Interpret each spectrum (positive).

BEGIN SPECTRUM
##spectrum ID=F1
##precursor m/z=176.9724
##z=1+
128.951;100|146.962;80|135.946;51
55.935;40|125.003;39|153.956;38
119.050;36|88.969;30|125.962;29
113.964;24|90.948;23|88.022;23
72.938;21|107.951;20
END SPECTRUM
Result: Likely inorganic or metal-containing ion. Confidence 0.80. RT = 0.1 min

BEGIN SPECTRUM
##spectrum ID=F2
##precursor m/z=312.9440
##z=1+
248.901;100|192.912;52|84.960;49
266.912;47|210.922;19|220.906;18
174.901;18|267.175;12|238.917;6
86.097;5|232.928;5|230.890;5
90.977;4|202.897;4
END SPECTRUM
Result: Likely inorganic or metal-containing ion. Confidence 0.80. RT = 0.1 min

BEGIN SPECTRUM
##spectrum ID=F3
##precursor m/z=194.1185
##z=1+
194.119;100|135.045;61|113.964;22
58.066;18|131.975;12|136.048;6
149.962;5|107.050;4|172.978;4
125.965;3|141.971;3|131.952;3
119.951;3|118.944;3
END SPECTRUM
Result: Losses from the precursor: C3H9N to 135.045. Peaks explained: 135.045 C8H7O2+, 107.050 C7H7O+, 58.066 C3H8N+. C11H16NO2+; most likely C11H15NO2 as [M+H]+. No structure assigned. Confidence 0.72. RT = 0.1 min

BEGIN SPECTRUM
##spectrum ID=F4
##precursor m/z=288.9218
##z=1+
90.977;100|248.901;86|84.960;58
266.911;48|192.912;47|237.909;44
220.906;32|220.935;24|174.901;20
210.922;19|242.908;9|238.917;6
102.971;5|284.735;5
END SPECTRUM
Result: Likely inorganic or metal-containing ion. Confidence 0.80. RT = 0.2 min

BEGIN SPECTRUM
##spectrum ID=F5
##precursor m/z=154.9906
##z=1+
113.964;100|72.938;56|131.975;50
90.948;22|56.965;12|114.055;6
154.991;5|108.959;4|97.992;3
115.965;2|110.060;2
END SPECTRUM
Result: Likely inorganic or metal-containing ion. Confidence 0.80. RT = 0.2 min

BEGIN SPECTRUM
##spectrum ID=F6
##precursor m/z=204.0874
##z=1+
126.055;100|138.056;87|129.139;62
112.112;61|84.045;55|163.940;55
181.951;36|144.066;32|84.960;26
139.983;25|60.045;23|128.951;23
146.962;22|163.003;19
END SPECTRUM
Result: Losses from the precursor: C2H4O2 to 144.066. Fragment formulas: 138.056 C7H8NO2+, 126.055 C6H8NO2+. Tentatively N-acetylglucosamine, CC(=O)NC1C(O)OC(CO)C(O)C1O or a related isomer (C8H15NO6, [M+H-H2O]+). Confidence 0.58. RT = 0.2 min.
Ranked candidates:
  N-acetylglucosamine, CC(=O)NC1C(O)OC(CO)C(O)C1O as [M+H-H2O]+ 28%
  N-Acetyl-D-Mannosamine, CC(=O)NC(C=O)C(O)C(O)C(O)CO as [M+H-H2O]+ 5%
  CC1=NC2C(O1)OC(CO)C(O)C2O as [M+H]+ 4%
  not listed 63%

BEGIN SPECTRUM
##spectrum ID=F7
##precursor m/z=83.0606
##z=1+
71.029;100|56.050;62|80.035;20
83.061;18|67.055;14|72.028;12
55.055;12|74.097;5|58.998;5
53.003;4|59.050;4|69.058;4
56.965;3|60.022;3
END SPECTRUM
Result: Losses from the precursor: HCN to 56.050. Ion formula C4H7N2+; adduct and structure open. This scan alone may not settle the call. Much of the strong signal is not assigned to this ion. RT = 0.2 min

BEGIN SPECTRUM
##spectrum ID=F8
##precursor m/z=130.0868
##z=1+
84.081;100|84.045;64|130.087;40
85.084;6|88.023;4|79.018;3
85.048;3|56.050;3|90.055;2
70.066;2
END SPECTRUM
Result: Losses from the precursor: CH2O2 to 84.081, C2H6O to 84.045. Assigned ions: 84.081 C5H10N+, 84.045 C4H6NO+. Tentatively Pipecolic acid, O=C(O)C1CCCCN1 (C6H11NO2, [M+H]+). Likely class: Carboxylic acids and derivatives. Confidence 0.70. RT = 0.2 min.
Ranked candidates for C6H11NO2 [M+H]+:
  Pipecolic acid, O=C(O)C1CCCCN1 70%
  not listed 30%

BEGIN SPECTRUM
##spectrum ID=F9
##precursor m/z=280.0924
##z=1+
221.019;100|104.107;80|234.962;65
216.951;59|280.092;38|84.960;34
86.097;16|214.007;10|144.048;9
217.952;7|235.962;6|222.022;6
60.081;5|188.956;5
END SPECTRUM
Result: Losses from the precursor: C3H9N to 221.019. Fragments with one fitting formula: 86.097 C5H12N+, 60.081 C3H10N+. Commonly read as 86.097 (leucine or isoleucine immonium), though other structures fit. RT = 0.3 min

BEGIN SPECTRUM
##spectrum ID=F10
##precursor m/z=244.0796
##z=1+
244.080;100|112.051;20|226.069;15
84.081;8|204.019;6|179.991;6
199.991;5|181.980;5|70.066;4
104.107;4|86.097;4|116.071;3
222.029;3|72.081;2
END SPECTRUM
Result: Losses from the precursor: H2O to 226.069. Ion formula probably C8H15NNaO6+. RT = 0.3 min

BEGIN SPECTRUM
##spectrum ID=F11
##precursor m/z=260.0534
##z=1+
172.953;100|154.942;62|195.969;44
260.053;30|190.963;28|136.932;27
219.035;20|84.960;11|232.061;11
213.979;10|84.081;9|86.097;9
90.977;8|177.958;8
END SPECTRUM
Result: Ion formula probably C6H15NO8P+. This spectrum alone may not be enough to confirm it. Much of the strong signal is not assigned to this ion. RT = 0.3 min

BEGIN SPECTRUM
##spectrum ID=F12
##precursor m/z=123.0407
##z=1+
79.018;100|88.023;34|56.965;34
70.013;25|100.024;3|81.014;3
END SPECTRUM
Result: Likely magnesium adduct ion: MgC4H7N2O+. Confidence 0.75. RT = 0.3 min

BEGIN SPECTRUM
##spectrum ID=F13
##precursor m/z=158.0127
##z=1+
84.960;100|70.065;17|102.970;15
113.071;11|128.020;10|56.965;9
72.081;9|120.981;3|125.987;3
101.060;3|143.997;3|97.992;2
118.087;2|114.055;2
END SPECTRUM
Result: No annotation. RT = 0.3 min

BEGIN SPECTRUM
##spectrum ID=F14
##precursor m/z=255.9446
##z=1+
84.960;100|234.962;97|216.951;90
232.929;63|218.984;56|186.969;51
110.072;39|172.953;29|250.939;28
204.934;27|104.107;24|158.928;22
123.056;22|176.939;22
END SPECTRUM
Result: Likely inorganic or metal-containing ion. Confidence 0.80. RT = 0.3 min

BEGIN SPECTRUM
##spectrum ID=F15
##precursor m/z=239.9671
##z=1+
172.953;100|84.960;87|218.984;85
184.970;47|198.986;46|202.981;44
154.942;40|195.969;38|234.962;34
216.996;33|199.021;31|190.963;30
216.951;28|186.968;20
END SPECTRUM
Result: Likely inorganic or metal-containing ion. Confidence 0.80. RT = 0.3 min

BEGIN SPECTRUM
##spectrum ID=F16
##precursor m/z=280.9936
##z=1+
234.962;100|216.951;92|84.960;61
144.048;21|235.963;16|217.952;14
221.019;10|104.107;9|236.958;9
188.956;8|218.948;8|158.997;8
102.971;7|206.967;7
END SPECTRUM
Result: Likely inorganic or metal-containing ion. Confidence 0.80. RT = 0.3 min

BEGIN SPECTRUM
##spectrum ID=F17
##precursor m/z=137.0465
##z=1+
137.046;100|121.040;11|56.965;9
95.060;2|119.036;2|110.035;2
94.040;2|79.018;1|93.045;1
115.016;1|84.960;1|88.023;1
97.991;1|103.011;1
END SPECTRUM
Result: Losses from the precursor: H2O to 119.036, HCN to 110.035, HNCO to 94.040. Peaks explained: 119.036 C5H3N4+, 110.035 C4H4N3O+, 94.040 C4H4N3+. C5H5N4O+; most likely C5H4N4O as [M+H]+. No structure assigned. RT = 0.3 min

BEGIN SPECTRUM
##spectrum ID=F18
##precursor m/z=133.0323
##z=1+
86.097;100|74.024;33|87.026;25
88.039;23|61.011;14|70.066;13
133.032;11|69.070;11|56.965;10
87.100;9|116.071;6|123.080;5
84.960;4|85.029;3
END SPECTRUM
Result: Losses from the precursor: CH2O2 to 87.026. Fragments with one fitting formula: 69.070 C5H9+. RT = 0.3 min

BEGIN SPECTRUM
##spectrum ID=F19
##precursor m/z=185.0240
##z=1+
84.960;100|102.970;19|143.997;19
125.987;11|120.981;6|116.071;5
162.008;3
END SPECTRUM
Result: Likely calcium adduct ion: CaC5H9N2O3+. Confidence 0.68. RT = 0.3 min

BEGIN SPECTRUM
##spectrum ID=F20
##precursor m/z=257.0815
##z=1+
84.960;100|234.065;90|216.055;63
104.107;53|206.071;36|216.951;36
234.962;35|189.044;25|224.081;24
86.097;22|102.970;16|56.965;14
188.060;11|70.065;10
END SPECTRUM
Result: Likely calcium adduct ion: CaC9H17N2O4+. Confidence 0.50. RT = 0.4 min

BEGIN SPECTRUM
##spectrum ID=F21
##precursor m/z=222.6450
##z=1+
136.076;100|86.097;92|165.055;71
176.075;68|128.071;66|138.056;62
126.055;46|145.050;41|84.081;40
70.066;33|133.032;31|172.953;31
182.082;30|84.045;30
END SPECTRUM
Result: No confident match or formula. RT = 0.4 min

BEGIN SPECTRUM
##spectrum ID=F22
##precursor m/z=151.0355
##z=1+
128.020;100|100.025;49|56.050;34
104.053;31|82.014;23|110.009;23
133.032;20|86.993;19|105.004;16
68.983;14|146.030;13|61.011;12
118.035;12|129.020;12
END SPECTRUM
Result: Likely magnesium adduct ion: MgC5H7N2O2+. This scan alone may not settle the call. Confidence 0.77. RT = 0.4 min

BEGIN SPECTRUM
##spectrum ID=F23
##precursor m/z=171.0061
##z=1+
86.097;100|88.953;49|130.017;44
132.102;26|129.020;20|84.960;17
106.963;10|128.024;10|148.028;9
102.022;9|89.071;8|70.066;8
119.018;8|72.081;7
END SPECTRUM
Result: Not annotated. RT = 0.4 min

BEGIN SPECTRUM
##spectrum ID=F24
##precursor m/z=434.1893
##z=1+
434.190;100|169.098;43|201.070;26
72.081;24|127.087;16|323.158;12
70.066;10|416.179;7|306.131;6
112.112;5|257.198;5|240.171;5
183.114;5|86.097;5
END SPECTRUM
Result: Losses from the precursor: H2O to 416.179. Main product ions: 169.098 C8H13N2O2+, 127.087 C6H11N2O+, 72.081 C4H10N+. C17H32N5O4S2+; most likely C17H31N5O4S2 as [M+H]+. No structure assigned. Confidence 0.87. RT = 0.4 min

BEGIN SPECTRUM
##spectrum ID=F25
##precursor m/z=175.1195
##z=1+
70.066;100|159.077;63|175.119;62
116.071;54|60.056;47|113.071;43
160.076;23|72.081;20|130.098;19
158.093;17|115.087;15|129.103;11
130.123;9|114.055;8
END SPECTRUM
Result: Losses from the precursor: NH3 to 158.093, CH3NO to 130.098. Peaks explained: 158.093 C6H12N3O2+, 130.098 C5H12N3O+, 116.071 C5H10NO2+, 113.071 C5H9N2O+, 72.081 C4H10N+, 70.066 C4H8N+. [M+H]+ of C6H14N4O2, probably Arginine, NC(N)=NCCCC(N)C(=O)O. Likely class: Carboxylic acids and derivatives. Confidence 0.79. RT = 0.4 min.
Ranked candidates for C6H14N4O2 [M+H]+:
  Arginine, NC(N)=NCCCC(N)C(=O)O 79%
  not listed 21%

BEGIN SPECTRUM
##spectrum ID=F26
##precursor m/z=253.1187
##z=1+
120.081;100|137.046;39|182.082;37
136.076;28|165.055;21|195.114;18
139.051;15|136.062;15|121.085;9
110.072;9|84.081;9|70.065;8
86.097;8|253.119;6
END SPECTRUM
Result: Assigned ions: 182.082 C9H12NO3+, 120.081 C8H10N+. Tentatively H-Phe-Ser-OH, NC(Cc1ccccc1)C(=O)NC(CO)C(=O)O or a related isomer (C12H16N2O4, [M+H]+). Likely class: Carboxylic acids and derivatives. Confidence 0.52. RT = 0.5 min.
Ranked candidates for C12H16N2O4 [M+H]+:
  H-Phe-Ser-OH, NC(Cc1ccccc1)C(=O)NC(CO)C(=O)O 40%
  CC(N)C(=O)NC(Cc1ccc(O)cc1)C(=O)O 7%
  not listed 53%

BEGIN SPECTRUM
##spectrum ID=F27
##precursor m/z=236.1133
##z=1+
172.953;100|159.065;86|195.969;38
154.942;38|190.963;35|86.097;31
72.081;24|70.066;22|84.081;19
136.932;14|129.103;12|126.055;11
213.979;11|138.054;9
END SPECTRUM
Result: Ion formula C9H18NO6+; adduct and structure open. Much of the strong signal is not assigned to this ion. RT = 0.5 min

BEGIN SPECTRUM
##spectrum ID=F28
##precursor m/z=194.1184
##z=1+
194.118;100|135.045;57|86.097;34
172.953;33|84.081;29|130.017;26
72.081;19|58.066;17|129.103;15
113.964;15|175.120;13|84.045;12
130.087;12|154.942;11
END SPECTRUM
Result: Losses from the precursor: C3H9N to 135.045. Ion formula probably C11H16NO2+. Confidence 0.52. RT = 0.5 min

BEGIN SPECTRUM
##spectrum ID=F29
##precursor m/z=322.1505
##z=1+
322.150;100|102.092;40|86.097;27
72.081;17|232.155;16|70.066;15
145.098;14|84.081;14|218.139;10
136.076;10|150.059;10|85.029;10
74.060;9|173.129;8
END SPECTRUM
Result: Peaks explained: 232.155 C11H22NO4+, 102.092 C5H12NO+, 86.097 C5H12N+, 72.081 C4H10N+. Ion formula probably C13H24NO8+. Confidence 0.59. RT = 0.5 min

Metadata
Sample origin: Mus musculus
Mass spectrometer: Q Exactive
Preparation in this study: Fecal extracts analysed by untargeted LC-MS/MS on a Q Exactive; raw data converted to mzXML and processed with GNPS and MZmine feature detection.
Run details: material: feces
Title: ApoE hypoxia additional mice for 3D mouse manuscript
Tags: bile acids, murine
